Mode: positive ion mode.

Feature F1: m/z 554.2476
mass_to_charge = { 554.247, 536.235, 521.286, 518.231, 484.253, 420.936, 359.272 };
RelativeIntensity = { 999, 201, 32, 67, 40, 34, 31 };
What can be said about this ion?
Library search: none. Tentative formulas, best first: C34H37NO4P+, score 0.13. Eluted at 4.4 min.

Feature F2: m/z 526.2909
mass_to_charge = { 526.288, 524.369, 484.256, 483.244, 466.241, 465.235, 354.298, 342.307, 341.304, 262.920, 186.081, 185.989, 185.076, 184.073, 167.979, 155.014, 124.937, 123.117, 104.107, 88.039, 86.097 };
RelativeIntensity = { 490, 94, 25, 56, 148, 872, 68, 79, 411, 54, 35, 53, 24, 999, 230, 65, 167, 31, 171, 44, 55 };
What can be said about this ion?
Tentative composition C27H45NO7P+. The call may need more than this one scan. (p = 0.59). Eluted at 7.0 min.
Assigned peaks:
- 86.097 C5H12N+
- 88.039 C3H6NO2+
- 104.107 C5H14NO+
- 184.073 C5H15NO4P+
- 341.304 C21H41O3+
- 526.288 precursor

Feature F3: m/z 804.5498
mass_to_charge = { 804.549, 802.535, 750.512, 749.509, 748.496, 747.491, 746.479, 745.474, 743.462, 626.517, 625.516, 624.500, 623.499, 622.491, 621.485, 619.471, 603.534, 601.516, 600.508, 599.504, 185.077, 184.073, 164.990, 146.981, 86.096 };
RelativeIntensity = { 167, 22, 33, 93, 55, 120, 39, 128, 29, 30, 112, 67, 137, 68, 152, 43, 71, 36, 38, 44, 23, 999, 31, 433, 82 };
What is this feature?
Likely the lipid PC 38:7 (C46H78NO8P, [M+H]+). (p = 0.90). Eluted at 8.8 min.
Assigned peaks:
- 86.096 C5H12N+
- 184.073 C5H15NO4P+
- 599.504 C39H67O4+
- 603.534 C39H71O4+
- 623.499 C34H72O7P+
- 624.500 C40H66NO4+
- 749.509 C43H74O8P+
- 804.549 precursor

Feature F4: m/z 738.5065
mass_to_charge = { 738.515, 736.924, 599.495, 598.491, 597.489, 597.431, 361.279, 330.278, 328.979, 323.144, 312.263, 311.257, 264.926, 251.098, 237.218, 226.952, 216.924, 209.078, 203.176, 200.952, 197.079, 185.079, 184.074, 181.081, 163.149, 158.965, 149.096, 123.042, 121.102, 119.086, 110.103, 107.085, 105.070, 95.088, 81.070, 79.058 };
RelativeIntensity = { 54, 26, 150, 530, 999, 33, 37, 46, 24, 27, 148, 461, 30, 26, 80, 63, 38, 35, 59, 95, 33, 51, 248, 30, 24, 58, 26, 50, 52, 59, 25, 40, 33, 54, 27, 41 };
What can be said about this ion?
Composition C41H73NO8P+; not identified further. Likely class: Glycerophospholipids. A better scan would help confirm this. (p = 0.98). Eluted at 9.7 min.
Assigned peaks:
- 119.086 C9H11+
- 121.102 C9H13+
- 311.257 C19H35O3+
- 330.278 C22H36NO+
- 597.489 C39H65O4+
- 738.515 precursor

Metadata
Sample origin: Mus musculus
Mass spectrometer: maXis
Preparation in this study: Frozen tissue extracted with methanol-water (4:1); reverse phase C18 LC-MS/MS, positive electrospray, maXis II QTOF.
Sample metadata: latitude and longitude as deposited: 32.88 N, 117.23 W; material: liver; method: C18 reverse phase, ESI positive, maXis II; extract: methanol-water (4:1); sex: female; medium: protein restricted; treatment: gavage of labeled Leu-CA
Project: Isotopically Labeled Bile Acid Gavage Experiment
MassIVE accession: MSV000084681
